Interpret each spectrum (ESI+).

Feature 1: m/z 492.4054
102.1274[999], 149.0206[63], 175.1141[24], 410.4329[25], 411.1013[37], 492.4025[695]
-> Tentative composition C30H54NO4+. RT = 551 s

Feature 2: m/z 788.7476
465.3942[187] C29H53O4+, 489.3948[223], 491.4095[368] C31H55O4+, 493.4238[169] C31H57O4+, 517.4265[634], 519.4413[999] C33H59O4+, 545.4574[512], 547.4717[471] C35H63O4+, 573.4872[273], 771.6461[184]
-> Tentative composition C51H98NO4+. RT = 567 s

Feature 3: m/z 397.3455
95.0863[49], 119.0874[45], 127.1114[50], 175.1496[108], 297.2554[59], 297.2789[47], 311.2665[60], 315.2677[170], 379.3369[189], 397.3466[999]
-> C28H45O+; most likely C28H44O as [M+H]+. No structure assigned. RT = 584 s

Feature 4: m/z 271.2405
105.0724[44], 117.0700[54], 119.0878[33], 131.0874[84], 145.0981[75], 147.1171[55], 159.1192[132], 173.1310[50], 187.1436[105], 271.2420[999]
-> Tentative composition C20H31+. This ion alone may not settle the call. RT = 504 s

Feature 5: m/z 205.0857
65.0414[45], 93.0358[30], 121.0290[34], 122.9475[39], 124.0845[44], 149.0229[999] C8H5O3+ (loss of C4H8), 163.9687[116], 187.1015[97], 188.1300[98], 205.0830[68]
-> [M+H-H2O]+ of C12H14O4; probably Monobutyl phthalate, CCCCOC(=O)c1ccccc1C(=O)O or a near isomer. Class: Benzene and substituted derivatives. RT = 474 s.
Ranked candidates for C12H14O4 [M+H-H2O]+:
- 38% Monobutyl phthalate, CCCCOC(=O)c1ccccc1C(=O)O
- 62% something else

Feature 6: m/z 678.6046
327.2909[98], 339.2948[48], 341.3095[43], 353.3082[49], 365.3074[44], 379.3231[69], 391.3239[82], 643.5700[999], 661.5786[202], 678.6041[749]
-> Tentative composition C42H80NO5+. A better scan would help confirm this. RT = 506 s

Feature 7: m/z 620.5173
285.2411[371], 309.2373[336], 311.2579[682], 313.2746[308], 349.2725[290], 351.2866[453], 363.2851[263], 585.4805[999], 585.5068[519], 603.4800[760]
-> Precursor loses H2O + NH3 to 585.4805. RT = 439 s

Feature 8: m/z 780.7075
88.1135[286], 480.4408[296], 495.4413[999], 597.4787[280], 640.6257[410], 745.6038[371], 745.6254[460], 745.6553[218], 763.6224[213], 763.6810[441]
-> Ion formula C48H94NO6+; adduct and structure open. RT = 554 s

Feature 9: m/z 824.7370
537.4526[77] C33H61O5+, 537.4859[110] C34H65O4+, 549.4883[43] C35H65O4+, 550.4871[64], 551.4666[304] C34H63O5+, 565.4843[146] C35H65O5+, 565.5198[46] C36H69O4+, 577.5152[78] C37H69O4+, 579.5005[107] C36H67O5+, 824.7313[999] precursor
-> Tentative composition C50H98NO7+. RT = 554 s

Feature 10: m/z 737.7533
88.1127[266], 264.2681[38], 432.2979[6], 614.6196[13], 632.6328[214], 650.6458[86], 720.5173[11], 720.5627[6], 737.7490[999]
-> Small ions: 88.1127 C5H14N+. Candidate ion formulas, none certain: C47H97N2O3+ (score 0.23, explains 53%). RT = 534 s

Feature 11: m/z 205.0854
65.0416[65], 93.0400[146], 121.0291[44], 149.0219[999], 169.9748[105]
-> C12H13O3+; most likely C12H12O3 as [M+H]+. No structure assigned. RT = 441 s

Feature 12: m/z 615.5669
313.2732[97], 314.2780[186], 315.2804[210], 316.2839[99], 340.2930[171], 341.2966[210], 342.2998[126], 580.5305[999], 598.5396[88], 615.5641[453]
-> Precursor loses H2O + NH3 to 580.5305. Candidate ion formulas, none certain: C36H75N2O5+ (score 0.86, explains 54%). If right, neutral C36H71NO5, [M+NH4]+. Under C36H75N2O5+: main product ions: 598.5396 C36H72NO5+, 580.5305 C36H70NO4+, 342.2998 C20H40NO3+, 315.2804 C21H35N2+, 313.2732 C19H37O3+. RT = 479 s

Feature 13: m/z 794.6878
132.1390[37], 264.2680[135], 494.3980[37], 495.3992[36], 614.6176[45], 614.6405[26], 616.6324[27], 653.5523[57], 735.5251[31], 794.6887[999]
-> Probably HexCer 42:1;O2, C48H93NO8, as [M+H-H2O]+. RT = 506 s

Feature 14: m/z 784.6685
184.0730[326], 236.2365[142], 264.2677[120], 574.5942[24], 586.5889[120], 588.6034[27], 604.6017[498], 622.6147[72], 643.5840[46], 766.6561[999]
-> Precursor loses H2O to 766.6561, C6H12O6 to 604.6017. RT = 477 s

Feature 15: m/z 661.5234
264.2712[118], 280.2637[41] C18H34NO+, 502.4988[303] C34H64NO+, 520.5085[999] C34H66NO2+, 600.4756[29], 643.5234[129], 661.5266[671] precursor
-> Probably PE-Cer 34:1;O2, C36H73N2O6P, as [M+H]+. RT = 357 s

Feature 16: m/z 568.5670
266.3078[15], 284.2953[246] C18H38NO+, 300.2896[16] C18H38NO2+, 533.4688[42], 550.5423[57], 551.4706[11], 566.7632[29], 568.5669[999] precursor
-> Tentatively the lipid Cer 36:0;O2 (C36H73NO3, [M+H]+). RT = 497 s

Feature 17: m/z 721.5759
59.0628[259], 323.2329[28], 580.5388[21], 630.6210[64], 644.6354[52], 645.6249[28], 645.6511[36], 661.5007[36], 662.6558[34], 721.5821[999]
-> Tentative composition C47H77O5+. This ion alone may not settle the call. RT = 516 s

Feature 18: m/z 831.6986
184.0725[999] C5H15NO4P+, 185.0780[83], 186.0770[56], 631.5642[59], 632.5720[116] C37H79NO4P+, 772.5900[72], 772.6332[44], 773.6240[716], 829.0445[49]
-> Tentative composition C47H96N2O7P+. RT = 450 s

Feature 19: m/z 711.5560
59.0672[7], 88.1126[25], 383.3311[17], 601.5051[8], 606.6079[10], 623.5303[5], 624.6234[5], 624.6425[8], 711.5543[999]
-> Tentative composition C43H76NaO6+. This ion alone may not settle the call. RT = 521 s

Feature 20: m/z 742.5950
369.3524[13] C27H45+, 417.2873[22] C25H39NO4+•, 443.3123[173], 601.5187[122] C39H69O4+, 601.5447[28] C39H71NO3+•, 603.5254[138] C38H69NO4+•, 627.5399[20], 707.5045[10], 725.5563[25], 742.5938[999] precursor
-> Tentative composition C46H80NO6+. RT = 539 s

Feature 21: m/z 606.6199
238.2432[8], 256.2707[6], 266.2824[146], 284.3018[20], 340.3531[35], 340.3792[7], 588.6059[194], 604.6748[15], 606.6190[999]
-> Tentative composition C40H80NO2+. This ion alone may not settle the call. RT = 518 s

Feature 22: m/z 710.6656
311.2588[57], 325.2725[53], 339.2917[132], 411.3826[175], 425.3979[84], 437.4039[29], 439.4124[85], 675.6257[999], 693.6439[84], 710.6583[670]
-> Precursor loses H2O + NH3 to 675.6257. Candidate ion formulas, none certain: C44H88NO5+ (score 0.76, explains 75%). If right, neutral C44H84O5, [M+NH4]+. Under C44H88NO5+: main product ions: 675.6257 C44H83O4+, 439.4124 C28H55O3+, 425.3979 C27H53O3+, 411.3826 C26H51O3+, 325.2725 C20H37O3+, 311.2588 C19H35O3+. RT = 568 s

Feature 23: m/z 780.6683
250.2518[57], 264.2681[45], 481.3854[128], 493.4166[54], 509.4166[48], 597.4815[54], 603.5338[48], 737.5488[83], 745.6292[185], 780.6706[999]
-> Precursor loses H2O + NH3 to 745.6292. RT = 490 s

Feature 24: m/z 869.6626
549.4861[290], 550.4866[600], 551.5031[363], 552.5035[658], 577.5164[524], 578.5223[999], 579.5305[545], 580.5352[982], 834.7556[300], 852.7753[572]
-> Ion formula C55H90NaO6+; adduct and structure open. This ion alone may not settle the call. RT = 577 s

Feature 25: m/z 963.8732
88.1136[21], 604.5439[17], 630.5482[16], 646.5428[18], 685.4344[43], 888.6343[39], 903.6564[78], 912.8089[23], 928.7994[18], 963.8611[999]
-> Tentative composition C59H115N2O7+. This ion alone may not settle the call. RT = 575 s

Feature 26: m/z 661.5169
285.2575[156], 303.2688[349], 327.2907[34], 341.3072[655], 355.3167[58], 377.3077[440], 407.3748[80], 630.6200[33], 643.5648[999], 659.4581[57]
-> Ion formula C39H74KO5+; adduct and structure open. This ion alone may not settle the call. RT = 510 s

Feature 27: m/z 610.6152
252.2663[24], 270.2799[45] C17H36NO+, 311.2600[96], 339.2901[149], 354.3764[26], 574.6006[26], 575.5070[217], 592.6042[481] C39H78NO2+ (loss of H2O), 593.5134[31], 610.6152[999] precursor
-> Tentatively the lipid Cer 39:0;O2 (C39H79NO3, [M+H]+). RT = 507 s

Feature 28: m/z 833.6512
184.0723[68], 605.5527[185], 648.5832[24], 650.5839[28], 650.6055[30], 746.5673[121] C42H80N2NaO5P+•, 774.5430[23], 774.5923[131] C45H84NaO6P+•, 775.6028[47], 833.6553[999] precursor
-> Probably SM 42:3;O2, C47H91N2O6P, as [M+Na]+. A better scan would help confirm this. RT = 440 s

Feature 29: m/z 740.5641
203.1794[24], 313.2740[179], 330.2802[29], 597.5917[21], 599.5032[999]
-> Candidate ion formulas, none certain: C42H78NO9+ (score 0.19, explains 91%); C49H74NO4+ (score 0.10, explains 91%). RT = 380 s

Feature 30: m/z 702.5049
184.0722[179] C5H15NO4P+, 561.4850[999] C36H65O4+
-> Tentative composition C38H73NO8P+. A better scan would help confirm this. RT = 357 s

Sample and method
Species: Homo sapiens
Sample: strain: HuH-7_Lok; time: 24 hours; material: cells; medium: delipidated serum DMEM; treatment: BSA-oleic acid; genotype: empty vector; dose: 200 uM; method: positive mode QTOF
Dataset: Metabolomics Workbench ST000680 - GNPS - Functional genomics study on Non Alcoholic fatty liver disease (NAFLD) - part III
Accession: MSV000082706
